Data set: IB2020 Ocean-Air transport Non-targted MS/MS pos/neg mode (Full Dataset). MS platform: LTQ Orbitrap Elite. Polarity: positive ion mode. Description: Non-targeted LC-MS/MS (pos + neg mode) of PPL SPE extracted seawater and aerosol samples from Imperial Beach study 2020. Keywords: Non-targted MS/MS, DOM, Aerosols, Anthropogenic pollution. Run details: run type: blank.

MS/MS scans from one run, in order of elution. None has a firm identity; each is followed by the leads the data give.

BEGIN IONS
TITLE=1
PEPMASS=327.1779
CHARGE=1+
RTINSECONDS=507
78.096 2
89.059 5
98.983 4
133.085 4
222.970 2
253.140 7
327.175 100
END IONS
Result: Tentatively the lipid MG 12:1;O2 (C15H28O6, [M+Na]+). A better scan would help confirm this. Estimated probability 0.57.
Peak assignments: 327.175 C15H28NaO6+ (precursor) | 253.140 C12H22NaO4+ (C3H6O2 lost) | 133.085 C6H13O3+ | 89.059 C4H9O2+

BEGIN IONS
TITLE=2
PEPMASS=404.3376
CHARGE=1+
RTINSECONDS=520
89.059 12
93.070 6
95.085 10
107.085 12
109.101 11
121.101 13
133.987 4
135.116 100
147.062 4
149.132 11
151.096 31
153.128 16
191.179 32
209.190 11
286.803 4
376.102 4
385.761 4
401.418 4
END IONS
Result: Tentative formulas, best first: C22H46NO5+ (score 0.65, explains 69%). If right, neutral C22H42O5, [M+NH4]+. Assuming C22H46NO5+: assigned ions: 191.179 C14H23+, 153.128 C10H17O+, 151.096 C6H15O4+, 149.132 C11H17+, 135.116 C10H15+, 121.101 C9H13+, 109.101 C8H13+, 107.085 C8H11+, 95.085 C7H11+, 93.070 C7H9+. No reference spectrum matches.

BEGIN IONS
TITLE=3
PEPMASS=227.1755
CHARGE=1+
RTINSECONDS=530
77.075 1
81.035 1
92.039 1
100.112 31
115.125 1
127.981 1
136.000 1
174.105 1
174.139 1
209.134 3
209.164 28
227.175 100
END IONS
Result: Likely formula C12H22N2O2 ([M+H]+, ion C12H23N2O2+). A better scan would help confirm this. Estimated probability 0.87.
Peak assignments: 227.175 C12H23N2O2+ (precursor) | 209.164 C12H21N2O+ (H2O lost) | 100.112 C6H14N+
Chance of each structure for C12H22N2O2 [M+H]+: 1,8-diazacyclotetradeca-7,14-diene-7,14-diol, OC1=NCCCCCC(O)=NCCCCC1 (38%) | 1,8-diazacyclotetradecane-2,7-dione, O=C1CCCCC(=O)NCCCCCCN1 (10%) | 6-(3,4,5,6-tetrahydro-2H-azepin-7-ylamino)hexanoic acid, O=C(O)CCCCCNC1=NCCCCC1 (5%) | something else (47%)

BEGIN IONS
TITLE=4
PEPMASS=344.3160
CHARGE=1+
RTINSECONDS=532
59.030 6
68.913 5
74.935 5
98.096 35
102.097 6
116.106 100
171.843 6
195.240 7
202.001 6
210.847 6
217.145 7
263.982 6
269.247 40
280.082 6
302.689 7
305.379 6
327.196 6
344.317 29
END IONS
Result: [M+H]+ of C20H41NO3; a weak lead is N,N-bis(2-hydroxyethyl)hexadecanamide, CCCCCCCCCCCCCCCC(=O)N(CCO)CCO or something close to it. A better scan would help confirm this. Estimated probability 0.57.
Peak assignments: 344.317 C20H42NO3+ (precursor) | 269.247 C17H33O2+ (C3H9NO lost) | 116.106 C6H14NO+ | 98.096 C6H12N+
Chance of each structure for C20H41NO3 [M+H]+: N,N-bis(2-hydroxyethyl)hexadecanamide, CCCCCCCCCCCCCCCC(=O)N(CCO)CCO (57%) | 2-(2-hydroxyethylamino)ethyl hexadecanoate, CCCCCCCCCCCCCCCC(=O)OCCNCCO (in silico) (3%) | something else (40%)

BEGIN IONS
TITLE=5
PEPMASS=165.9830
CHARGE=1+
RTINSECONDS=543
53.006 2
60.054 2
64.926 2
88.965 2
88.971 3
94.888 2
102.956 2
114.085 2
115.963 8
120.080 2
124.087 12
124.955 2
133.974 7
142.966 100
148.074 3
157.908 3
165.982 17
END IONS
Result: Likely inorganic or metal-containing ion. Estimated probability 0.80.

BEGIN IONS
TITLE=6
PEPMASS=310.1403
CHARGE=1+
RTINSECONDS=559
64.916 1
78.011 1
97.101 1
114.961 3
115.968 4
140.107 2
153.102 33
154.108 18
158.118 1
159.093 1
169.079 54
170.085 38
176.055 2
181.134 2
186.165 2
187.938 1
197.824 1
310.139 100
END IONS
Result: Fragments with one fitting formula: 154.108 C6H12N5+, 153.102 C8H13N2O+. No confident formula. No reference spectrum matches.

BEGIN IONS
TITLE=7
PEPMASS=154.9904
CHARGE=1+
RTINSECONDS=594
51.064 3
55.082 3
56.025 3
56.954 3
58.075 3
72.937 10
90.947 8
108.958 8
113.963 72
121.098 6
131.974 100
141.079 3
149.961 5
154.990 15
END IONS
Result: Likely inorganic or metal-containing ion. Estimated probability 0.80.

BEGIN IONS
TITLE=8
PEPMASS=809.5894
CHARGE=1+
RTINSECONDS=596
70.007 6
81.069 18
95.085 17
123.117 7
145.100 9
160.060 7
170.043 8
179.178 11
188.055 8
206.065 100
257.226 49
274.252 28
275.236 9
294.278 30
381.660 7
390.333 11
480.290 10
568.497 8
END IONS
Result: Fragments with one fitting formula: 160.060 C6H10NO4+, 145.100 C11H13+, 123.117 C9H15+, 95.085 C7H11+, 81.069 C6H9+. No confident formula. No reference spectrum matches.
